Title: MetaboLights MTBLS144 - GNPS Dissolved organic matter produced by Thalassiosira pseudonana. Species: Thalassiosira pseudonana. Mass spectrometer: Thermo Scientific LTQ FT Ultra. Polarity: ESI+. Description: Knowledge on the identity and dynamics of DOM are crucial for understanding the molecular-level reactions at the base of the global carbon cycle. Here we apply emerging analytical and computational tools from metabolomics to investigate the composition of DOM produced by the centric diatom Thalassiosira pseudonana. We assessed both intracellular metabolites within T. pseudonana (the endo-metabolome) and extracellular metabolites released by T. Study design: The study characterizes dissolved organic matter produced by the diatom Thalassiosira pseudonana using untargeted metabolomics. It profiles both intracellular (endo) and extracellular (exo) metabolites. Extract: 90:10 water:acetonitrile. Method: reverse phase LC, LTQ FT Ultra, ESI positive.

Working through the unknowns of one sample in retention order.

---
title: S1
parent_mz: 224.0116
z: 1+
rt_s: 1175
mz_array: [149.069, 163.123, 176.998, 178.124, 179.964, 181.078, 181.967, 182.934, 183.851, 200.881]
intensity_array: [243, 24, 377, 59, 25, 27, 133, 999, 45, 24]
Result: Reads as inorganic or metal-containing ion. This scan alone may not settle the call. (p = 0.75)

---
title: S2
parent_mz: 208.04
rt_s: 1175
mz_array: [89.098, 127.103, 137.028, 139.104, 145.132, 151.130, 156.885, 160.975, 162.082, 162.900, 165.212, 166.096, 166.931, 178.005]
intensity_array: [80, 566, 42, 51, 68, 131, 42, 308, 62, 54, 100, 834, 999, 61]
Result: Reads as inorganic or metal-containing ion. This scan alone may not settle the call. (p = 0.76)

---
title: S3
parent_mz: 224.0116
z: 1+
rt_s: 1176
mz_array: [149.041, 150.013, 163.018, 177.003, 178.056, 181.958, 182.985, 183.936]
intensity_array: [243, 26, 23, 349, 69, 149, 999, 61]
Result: Reads as inorganic or metal-containing ion. This scan alone may not settle the call. (p = 0.78)

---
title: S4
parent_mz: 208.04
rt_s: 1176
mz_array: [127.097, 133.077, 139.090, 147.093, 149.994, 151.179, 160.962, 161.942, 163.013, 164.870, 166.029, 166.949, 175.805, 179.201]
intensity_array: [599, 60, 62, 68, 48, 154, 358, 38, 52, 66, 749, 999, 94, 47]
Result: Reads as inorganic or metal-containing ion. This scan alone may not settle the call. (p = 0.74)

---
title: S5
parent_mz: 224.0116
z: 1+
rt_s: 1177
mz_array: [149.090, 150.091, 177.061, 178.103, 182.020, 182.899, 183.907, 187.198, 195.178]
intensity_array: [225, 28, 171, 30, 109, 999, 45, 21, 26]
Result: Reads as inorganic or metal-containing ion. This scan alone may not settle the call. (p = 0.78)

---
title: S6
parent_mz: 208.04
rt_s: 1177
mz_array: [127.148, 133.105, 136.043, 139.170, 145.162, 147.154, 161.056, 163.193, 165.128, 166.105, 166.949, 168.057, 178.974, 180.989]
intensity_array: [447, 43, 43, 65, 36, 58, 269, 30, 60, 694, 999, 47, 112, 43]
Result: Reads as inorganic or metal-containing ion. This scan alone may not settle the call. (p = 0.74)

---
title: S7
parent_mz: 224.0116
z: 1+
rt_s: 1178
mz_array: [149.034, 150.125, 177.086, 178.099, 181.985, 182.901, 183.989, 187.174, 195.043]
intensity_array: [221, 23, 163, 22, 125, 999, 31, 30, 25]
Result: Reads as inorganic or metal-containing ion. This scan alone may not settle the call. (p = 0.78)

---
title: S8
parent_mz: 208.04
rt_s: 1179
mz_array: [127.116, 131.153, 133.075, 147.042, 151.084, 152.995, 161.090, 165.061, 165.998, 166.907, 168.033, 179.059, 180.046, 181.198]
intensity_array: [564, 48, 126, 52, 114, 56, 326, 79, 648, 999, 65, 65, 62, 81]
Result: Reads as inorganic or metal-containing ion. This scan alone may not settle the call. (p = 0.72)

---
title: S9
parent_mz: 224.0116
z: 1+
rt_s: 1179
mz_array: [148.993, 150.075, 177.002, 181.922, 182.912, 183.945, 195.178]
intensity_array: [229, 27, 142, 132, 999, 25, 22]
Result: Reads as inorganic or metal-containing ion. This scan alone may not settle the call. (p = 0.78)

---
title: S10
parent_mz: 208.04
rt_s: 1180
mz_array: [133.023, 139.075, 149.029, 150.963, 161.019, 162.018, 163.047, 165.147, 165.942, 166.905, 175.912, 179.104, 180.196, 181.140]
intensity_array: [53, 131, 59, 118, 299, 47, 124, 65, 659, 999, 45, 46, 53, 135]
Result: Reads as inorganic or metal-containing ion. This scan alone may not settle the call. (p = 0.72)

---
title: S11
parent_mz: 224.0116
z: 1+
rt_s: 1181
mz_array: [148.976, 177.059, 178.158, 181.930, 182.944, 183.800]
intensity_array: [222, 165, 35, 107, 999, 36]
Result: Reads as inorganic or metal-containing ion. (p = 0.65)

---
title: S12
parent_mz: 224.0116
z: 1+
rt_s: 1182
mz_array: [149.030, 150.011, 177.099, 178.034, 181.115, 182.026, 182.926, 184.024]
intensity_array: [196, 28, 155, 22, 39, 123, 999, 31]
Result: Reads as inorganic or metal-containing ion. This scan alone may not settle the call. (p = 0.77)

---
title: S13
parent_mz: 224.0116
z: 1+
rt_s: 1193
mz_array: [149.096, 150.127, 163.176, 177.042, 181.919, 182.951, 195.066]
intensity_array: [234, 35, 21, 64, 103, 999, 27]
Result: Reads as inorganic or metal-containing ion. This scan alone may not settle the call. (p = 0.77)

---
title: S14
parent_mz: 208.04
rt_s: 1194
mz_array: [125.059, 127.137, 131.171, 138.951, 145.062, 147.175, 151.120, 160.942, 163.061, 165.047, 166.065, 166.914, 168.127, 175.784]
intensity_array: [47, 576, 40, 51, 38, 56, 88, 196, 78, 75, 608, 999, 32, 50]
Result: Reads as inorganic or metal-containing ion. This scan alone may not settle the call. (p = 0.77)

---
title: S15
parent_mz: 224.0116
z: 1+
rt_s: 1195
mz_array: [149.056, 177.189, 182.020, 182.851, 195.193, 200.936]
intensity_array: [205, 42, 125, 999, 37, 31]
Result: Reads as inorganic or metal-containing ion. This scan alone may not settle the call. (p = 0.78)
